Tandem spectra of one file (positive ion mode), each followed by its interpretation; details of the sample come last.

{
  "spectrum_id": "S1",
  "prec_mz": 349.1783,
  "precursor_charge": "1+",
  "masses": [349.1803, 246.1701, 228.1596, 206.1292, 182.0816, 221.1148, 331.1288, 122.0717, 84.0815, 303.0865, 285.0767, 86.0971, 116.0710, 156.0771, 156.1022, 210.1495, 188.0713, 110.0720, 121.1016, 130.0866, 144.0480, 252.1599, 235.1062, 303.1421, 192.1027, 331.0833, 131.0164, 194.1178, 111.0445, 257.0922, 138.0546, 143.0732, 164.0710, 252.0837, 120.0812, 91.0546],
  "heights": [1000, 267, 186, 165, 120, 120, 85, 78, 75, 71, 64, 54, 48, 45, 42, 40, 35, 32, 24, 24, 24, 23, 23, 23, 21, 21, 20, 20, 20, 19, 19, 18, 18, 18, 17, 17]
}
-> Fragments with one fitting formula: 156.1022 C8H14NO2+, 130.0866 C6H12NO2+, 121.1016 C9H13+, 120.0812 C8H10N+, 116.0710 C5H10NO2+, 111.0445 C6H7O2+, 91.0546 C7H7+, 86.0971 C5H12N+, 84.0815 C5H10N+. Often a marker: 86.0971 (leucine or isoleucine immonium), 84.0815 (lysine or pipecolate immonium); isomers are possible. RT = 190 s

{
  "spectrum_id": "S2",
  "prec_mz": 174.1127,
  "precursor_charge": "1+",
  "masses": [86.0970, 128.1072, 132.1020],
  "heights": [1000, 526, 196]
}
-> [M+H]+ of C8H15NO3; a weak lead is N-acetyl-l-leucine, CC(=O)NC(CC(C)C)C(=O)O or something close to it. Class: Carboxylic acids and derivatives. RT = 190 s.
Fragment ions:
132.1020 = C6H14NO2+ (C2H2O lost)
128.1072 = C7H14NO+ (CH2O2 lost)
86.0970 = C5H12N+ (C3H4O3 lost)
Possible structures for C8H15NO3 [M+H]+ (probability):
N-acetyl-l-leucine, CC(=O)NC(CC(C)C)C(=O)O 0.64
N-Acetyl-allo-isoleucine, CCC(C)C(NC(C)=O)C(=O)O 0.06
N-acetyl-d-norleucine, CCCCC(NC(C)=O)C(=O)O 0.06
none of these 0.24

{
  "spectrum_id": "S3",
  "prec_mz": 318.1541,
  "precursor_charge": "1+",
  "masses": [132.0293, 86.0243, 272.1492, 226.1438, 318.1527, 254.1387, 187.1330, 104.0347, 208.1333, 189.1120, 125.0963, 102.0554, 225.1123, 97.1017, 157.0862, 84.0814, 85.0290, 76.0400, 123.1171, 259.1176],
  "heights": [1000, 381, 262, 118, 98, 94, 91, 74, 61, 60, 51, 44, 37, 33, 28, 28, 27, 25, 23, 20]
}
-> C14H24NO7+; most likely C14H23NO7 as [M+H]+. No structure assigned. Class: Carboxylic acids and derivatives. RT = 191 s.
Fragment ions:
318.1527 = C14H24NO7+ precursor
272.1492 = C13H22NO5+ (CH2O2 lost)
254.1387 = C13H20NO4+ (CH2O2 + H2O lost)
226.1438 = C12H20NO3+ (C2H4O4 lost)
208.1333 = C12H18NO2+
189.1120 = C9H17O4+
187.1330 = C10H19O3+
132.0293 = C4H6NO4+
125.0963 = C8H13O+
104.0347 = C3H6NO3+
102.0554 = C4H8NO2+
86.0243 = C3H4NO2+

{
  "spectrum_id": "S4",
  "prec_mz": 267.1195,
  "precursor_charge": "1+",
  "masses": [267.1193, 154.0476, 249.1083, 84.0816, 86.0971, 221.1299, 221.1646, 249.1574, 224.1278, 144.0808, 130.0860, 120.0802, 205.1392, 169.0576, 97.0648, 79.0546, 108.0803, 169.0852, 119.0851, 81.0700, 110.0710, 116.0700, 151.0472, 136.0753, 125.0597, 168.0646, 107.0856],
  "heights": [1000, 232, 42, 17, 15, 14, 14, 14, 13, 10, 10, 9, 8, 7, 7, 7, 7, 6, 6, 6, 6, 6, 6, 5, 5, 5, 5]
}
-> Tentative composition C12H20NaO5+. A better scan would help confirm this. RT = 192 s

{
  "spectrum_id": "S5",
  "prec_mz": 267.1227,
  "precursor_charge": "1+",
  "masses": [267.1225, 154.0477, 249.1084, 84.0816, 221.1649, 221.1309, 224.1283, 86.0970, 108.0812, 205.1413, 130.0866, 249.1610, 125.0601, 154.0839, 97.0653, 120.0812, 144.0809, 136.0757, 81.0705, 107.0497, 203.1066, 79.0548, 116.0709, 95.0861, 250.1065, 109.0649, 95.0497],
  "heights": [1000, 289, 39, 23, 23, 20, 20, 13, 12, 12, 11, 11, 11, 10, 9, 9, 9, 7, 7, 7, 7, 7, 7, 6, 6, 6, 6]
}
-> Tentative composition C14H19O5+. The call may need more than this one scan. RT = 192 s

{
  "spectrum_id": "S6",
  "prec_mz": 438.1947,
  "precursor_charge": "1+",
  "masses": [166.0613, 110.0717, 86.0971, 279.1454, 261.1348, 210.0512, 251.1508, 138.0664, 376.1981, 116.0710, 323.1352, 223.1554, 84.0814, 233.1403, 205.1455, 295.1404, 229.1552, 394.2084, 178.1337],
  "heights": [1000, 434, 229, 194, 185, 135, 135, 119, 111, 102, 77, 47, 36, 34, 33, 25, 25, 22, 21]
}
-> Fragments with one fitting formula: 138.0664 C6H8N3O+, 116.0710 C5H10NO2+, 86.0971 C5H12N+. Often a marker: 86.0971 (leucine or isoleucine immonium); isomers are possible. RT = 193 s

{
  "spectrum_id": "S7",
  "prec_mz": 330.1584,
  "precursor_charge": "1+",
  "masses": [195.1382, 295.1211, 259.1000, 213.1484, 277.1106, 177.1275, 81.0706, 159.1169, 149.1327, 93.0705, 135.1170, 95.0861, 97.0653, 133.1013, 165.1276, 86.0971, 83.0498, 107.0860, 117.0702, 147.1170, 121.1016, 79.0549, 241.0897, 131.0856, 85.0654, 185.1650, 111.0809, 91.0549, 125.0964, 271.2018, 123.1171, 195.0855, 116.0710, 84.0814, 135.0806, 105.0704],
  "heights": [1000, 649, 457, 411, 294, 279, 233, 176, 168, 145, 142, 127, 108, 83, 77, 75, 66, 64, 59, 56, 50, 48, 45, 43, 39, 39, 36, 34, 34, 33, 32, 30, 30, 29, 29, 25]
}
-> Losses from the precursor: H2O + NH3 to 295.1211. Fragments with one fitting formula: 159.1169 C12H15+, 149.1327 C11H17+, 147.1170 C11H15+, 135.1170 C10H15+, 133.1013 C10H13+, 117.0702 C9H9+, 107.0860 C8H11+, 97.0653 C6H9O+, 95.0861 C7H11+, 93.0705 C7H9+, 86.0971 C5H12N+, 83.0498 C5H7O+, 81.0706 C6H9+. RT = 194 s

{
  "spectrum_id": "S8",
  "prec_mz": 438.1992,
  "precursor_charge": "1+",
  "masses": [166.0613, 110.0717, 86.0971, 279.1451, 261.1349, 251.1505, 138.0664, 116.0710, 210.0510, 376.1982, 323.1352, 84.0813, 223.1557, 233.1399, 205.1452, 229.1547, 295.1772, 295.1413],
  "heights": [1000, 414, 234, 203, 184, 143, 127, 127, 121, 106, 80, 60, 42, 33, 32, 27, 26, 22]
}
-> C19H28N5O7+; most likely C19H27N5O7 as [M+H]+. No structure assigned. Class: Carboxylic acids and derivatives. RT = 194 s.
Fragment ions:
376.1982 = C18H26N5O4+ (CH2O3 lost)
323.1352 = C14H19N4O5+
223.1557 = C11H19N4O+
210.0510 = C8H8N3O4+
166.0613 = C7H8N3O2+
138.0664 = C6H8N3O+
116.0710 = C5H10NO2+
110.0717 = C5H8N3+
86.0971 = C5H12N+
84.0813 = C5H10N+

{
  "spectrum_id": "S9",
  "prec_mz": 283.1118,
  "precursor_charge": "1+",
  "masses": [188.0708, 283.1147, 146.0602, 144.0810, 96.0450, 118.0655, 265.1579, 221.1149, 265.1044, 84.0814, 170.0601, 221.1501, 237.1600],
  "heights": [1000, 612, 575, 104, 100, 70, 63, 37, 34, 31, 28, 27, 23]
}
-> Ranked ion formulas (unconfirmed): C13H19N2O3S+ 0.72. Top candidate: [M+H]+ of C13H18N2O3S. Assuming C13H19N2O3S+: main product ions: 188.0708 C11H10NO2+, 146.0602 C9H8NO+, 144.0810 C10H10N+, 118.0655 C8H8N+, 96.0450 C5H6NO+. RT = 194 s

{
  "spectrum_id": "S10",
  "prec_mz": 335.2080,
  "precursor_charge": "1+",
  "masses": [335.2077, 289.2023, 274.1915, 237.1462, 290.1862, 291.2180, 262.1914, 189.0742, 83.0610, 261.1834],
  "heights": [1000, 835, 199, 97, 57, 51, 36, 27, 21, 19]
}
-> Losses from the precursor: CH2O2 to 289.2023. Ranked ion formulas (unconfirmed): C17H27N4O3+ 0.85; C16H31O7+ 0.14. Top candidate: [M+H]+ of C17H26N4O3. Assuming C17H27N4O3+: fragment formulas: 291.2180 C16H27N4O+, 290.1862 C16H24N3O2+, 289.2023 C16H25N4O+, 274.1915 C16H24N3O+, 262.1914 C15H24N3O+. RT = 195 s

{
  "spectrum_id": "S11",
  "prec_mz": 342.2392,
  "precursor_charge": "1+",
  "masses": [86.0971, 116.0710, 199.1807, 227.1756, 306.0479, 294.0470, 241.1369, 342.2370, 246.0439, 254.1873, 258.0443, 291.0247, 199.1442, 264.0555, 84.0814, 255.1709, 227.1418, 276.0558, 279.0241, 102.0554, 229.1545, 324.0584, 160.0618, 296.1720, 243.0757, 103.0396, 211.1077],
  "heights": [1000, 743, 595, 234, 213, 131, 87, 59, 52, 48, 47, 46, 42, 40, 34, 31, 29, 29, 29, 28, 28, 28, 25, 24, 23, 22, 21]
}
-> [M+H]+ of C17H31N3O4; a weak lead is Ile-Ile-Pro, CCC(C)C(N)C(=O)NC(C(=O)N1CCCC1C(=O)O)C(C)CC or something close to it. Class: Carboxylic acids and derivatives. RT = 196 s.
Fragment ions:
342.2370 = C17H32N3O4+ precursor
254.1873 = C13H24N3O2+ (C4H8O2 lost)
227.1756 = C12H23N2O2+
199.1807 = C11H23N2O+
199.1442 = C10H19N2O2+
116.0710 = C5H10NO2+
86.0971 = C5H12N+
Possible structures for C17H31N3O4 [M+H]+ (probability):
Ile-Ile-Pro, CCC(C)C(N)C(=O)NC(C(=O)N1CCCC1C(=O)O)C(C)CC 0.24
Ile-Leu-Pro, CCC(C)C(N)C(=O)NC(CC(C)C)C(=O)N1CCCC1C(=O)O 0.08
Leu-Ile-Pro, CCC(C)C(NC(=O)C(N)CC(C)C)C(=O)N1CCCC1C(=O)O 0.05
Leu-Leu-Pro, CC(C)CC(N)C(=O)NC(CC(C)C)C(=O)N1CCCC1C(=O)O 0.05
none of these 0.58

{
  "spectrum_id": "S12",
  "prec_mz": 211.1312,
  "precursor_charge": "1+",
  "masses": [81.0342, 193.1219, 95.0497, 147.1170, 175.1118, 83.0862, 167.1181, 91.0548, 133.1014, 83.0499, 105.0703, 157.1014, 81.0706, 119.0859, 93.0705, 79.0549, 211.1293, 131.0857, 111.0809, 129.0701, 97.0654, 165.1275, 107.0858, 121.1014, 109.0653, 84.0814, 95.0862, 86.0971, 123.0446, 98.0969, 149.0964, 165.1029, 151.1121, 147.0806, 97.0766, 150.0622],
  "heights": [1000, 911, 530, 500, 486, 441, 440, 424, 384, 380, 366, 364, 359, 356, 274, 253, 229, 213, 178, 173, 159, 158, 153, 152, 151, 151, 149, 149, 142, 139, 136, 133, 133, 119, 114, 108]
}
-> Losses from the precursor: H2O to 193.1219. Fragments with one fitting formula: 167.1181 C9H15N2O+, 165.1029 C9H13N2O+, 147.1170 C11H15+, 133.1014 C10H13+, 121.1014 C9H13+, 107.0858 C8H11+, 86.0971 C5H12N+, 83.0862 C6H11+. RT = 196 s

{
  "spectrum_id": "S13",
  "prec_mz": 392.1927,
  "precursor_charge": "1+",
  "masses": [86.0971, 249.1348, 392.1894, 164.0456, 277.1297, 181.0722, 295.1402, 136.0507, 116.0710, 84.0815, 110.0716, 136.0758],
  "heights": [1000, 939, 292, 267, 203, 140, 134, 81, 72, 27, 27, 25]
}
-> Fragments with one fitting formula: 116.0710 C5H10NO2+, 86.0971 C5H12N+. Often a marker: 86.0971 (leucine or isoleucine immonium); isomers are possible. RT = 196 s

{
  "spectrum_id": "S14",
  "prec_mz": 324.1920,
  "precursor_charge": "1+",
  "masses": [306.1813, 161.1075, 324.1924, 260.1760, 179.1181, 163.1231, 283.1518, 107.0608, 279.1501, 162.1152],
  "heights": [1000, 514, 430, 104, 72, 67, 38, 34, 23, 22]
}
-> Tentative composition C16H26N3O4+. Class: Carboxylic acids and derivatives. A better scan would help confirm this. RT = 196 s.
Fragment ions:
324.1924 = C16H26N3O4+ precursor
306.1813 = C16H24N3O3+ (H2O lost)
260.1760 = C15H22N3O+ (CH2O2 + H2O lost)
179.1181 = C10H15N2O+
163.1231 = C10H15N2+
161.1075 = C10H13N2+

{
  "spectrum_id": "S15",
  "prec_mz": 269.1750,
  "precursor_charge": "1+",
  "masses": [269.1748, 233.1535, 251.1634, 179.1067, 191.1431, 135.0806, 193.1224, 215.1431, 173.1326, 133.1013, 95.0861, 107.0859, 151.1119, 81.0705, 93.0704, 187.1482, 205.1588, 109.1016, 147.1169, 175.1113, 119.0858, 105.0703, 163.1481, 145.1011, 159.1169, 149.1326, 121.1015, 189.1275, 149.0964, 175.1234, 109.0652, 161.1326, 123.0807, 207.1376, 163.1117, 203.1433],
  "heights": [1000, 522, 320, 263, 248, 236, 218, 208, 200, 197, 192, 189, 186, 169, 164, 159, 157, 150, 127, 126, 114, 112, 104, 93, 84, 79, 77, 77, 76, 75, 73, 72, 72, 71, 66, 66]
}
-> Losses from the precursor: 2 H2O to 233.1535, 3 H2O to 215.1431, CH2O2 + H2O to 205.1588. Fragments with one fitting formula: 163.1481 C12H19+, 161.1326 C12H17+, 149.1326 C11H17+, 149.0964 C10H13O+, 147.1169 C11H15+, 135.0806 C9H11O+, 133.1013 C10H13+, 123.0807 C8H11O+, 121.1015 C9H13+, 119.0858 C9H11+, 109.1016 C8H13+, 109.0652 C7H9O+, 107.0859 C8H11+, 105.0703 C8H9+, 95.0861 C7H11+, 93.0704 C7H9+, 81.0705 C6H9+. RT = 197 s

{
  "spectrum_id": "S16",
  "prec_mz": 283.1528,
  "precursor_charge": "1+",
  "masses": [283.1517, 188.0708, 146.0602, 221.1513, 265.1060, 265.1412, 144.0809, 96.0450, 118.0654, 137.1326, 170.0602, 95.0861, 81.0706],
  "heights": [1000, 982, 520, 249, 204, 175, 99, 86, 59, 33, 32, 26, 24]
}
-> The ion is C13H24NaO5+. This ion alone may not settle the call. RT = 198 s

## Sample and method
Organism or sample type: Mus musculus
Mass spectrometer: Q Exactive
Study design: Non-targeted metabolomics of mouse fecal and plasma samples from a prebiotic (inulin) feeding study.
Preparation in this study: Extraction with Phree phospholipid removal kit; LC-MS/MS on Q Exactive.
Treatment: inulin prebiotic
Material: feces
Extract: Phree phospholipid removal kit
Data set: Plasma and Fecal Samples
MassIVE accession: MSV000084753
